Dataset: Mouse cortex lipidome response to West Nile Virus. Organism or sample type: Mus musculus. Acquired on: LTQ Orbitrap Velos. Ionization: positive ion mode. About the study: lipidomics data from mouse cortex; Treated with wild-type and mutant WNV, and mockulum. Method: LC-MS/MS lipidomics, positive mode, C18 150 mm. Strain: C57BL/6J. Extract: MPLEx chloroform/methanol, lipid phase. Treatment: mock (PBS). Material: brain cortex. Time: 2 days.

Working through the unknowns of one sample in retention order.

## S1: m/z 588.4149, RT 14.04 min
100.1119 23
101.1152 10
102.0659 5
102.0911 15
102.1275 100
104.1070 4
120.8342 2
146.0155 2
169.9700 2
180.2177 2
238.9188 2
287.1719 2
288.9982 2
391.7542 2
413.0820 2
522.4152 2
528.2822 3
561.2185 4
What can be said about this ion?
Low-mass fragments fit 102.1275 C6H16N+, 102.0911 C5H12NO+, 100.1119 C6H14N+.

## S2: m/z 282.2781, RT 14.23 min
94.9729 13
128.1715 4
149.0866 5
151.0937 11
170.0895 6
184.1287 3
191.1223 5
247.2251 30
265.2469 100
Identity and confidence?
Ion formula probably C18H36NO+. Much of the strong signal is not assigned to this ion.

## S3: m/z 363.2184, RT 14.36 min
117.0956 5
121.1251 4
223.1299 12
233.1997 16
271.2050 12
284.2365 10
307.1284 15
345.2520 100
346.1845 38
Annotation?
Ion formula probably C21H32ClN2O+. A better scan would help confirm this. Much of the strong signal is not assigned to this ion.

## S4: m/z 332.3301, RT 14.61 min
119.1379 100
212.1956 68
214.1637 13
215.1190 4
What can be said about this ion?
Ion formula probably C23H42N+.

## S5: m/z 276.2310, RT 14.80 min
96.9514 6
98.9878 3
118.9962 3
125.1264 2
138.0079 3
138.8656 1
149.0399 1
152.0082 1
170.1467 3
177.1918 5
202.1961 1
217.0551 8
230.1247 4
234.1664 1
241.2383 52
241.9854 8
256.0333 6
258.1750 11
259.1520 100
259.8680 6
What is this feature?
Composition C18H30NO+; not identified further. A better scan would help confirm this. Much of the strong signal is not assigned to this ion.

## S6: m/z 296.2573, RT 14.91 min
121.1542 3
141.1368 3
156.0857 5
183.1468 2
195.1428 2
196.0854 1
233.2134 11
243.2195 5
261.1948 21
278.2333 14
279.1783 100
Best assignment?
Ion formula probably C18H34NO2+. A better scan would help confirm this. Much of the strong signal is not assigned to this ion.

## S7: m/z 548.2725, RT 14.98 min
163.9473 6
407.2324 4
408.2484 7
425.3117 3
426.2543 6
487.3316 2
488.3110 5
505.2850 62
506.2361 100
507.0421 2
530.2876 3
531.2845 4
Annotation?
Composition C27H44NNaO7P+; not identified further. A better scan would help confirm this.

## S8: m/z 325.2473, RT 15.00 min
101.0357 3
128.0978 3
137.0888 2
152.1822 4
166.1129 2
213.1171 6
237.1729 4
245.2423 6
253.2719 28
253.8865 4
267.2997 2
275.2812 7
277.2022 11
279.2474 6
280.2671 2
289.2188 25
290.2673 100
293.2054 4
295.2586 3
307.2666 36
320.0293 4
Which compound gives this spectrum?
Composition C18H33N2O3+; not identified further. A better scan would help confirm this. Much of the strong signal is not assigned to this ion.

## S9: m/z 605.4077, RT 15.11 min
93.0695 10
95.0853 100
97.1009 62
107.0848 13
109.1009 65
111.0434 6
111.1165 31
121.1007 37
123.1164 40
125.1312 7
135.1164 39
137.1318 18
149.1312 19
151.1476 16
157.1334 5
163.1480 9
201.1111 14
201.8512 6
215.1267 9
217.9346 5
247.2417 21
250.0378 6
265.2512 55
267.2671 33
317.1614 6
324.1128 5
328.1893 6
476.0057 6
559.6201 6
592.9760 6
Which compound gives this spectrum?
Low-mass fragments fit 109.1009 C8H13+, 97.1009 C7H13+, 95.0853 C7H11+. Formula candidates: C32H61O8S+ 0.12.

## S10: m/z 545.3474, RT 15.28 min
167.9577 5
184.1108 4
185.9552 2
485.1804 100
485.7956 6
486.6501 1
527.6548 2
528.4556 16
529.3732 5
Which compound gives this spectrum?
Ion formula probably C31H50N2O4P+. Another ion of the same compound would help confirm this. Much of the strong signal is not assigned to this ion.

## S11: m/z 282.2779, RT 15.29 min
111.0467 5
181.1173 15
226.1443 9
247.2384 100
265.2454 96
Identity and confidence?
Composition C18H36NO+; not identified further.

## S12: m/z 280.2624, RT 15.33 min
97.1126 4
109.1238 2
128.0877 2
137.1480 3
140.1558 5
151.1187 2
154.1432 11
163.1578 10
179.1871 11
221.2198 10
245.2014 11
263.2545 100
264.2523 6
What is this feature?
Composition C18H34NO+; not identified further. A better scan would help confirm this. Much of the strong signal is not assigned to this ion.

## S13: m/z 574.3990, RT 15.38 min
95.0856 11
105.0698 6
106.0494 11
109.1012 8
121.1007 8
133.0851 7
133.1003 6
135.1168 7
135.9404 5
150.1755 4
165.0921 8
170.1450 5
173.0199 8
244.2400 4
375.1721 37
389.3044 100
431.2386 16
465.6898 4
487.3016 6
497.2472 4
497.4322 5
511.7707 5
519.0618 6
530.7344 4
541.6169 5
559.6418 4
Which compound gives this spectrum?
Low-mass fragments fit 109.1012 C8H13+, 106.0494 C3H8NO3+, 95.0856 C7H11+.

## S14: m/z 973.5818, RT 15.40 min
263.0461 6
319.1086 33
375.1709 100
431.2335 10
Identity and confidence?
Assigned ions: 431.2335 C25H36O4P+, 375.1709 C21H28O4P+, 319.1086 C17H20O4P+, 263.0461 C13H12O4P+. Ion formula probably C58H87O8P2+. (p = 0.83).
Structure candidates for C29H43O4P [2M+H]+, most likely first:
  CC(C)(C)c1cc2c(c(C(C)(C)C)c1)OP(=O)(O)Oc1c(cc(C(C)(C)C)cc1C(C)(C)C)C2 (30%)
  something else (70%)

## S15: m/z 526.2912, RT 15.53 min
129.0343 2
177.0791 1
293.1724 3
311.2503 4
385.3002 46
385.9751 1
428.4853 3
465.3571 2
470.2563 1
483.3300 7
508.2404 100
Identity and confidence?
Composition C27H45NO7P+; not identified further. A better scan would help confirm this. Much of the strong signal is not assigned to this ion.
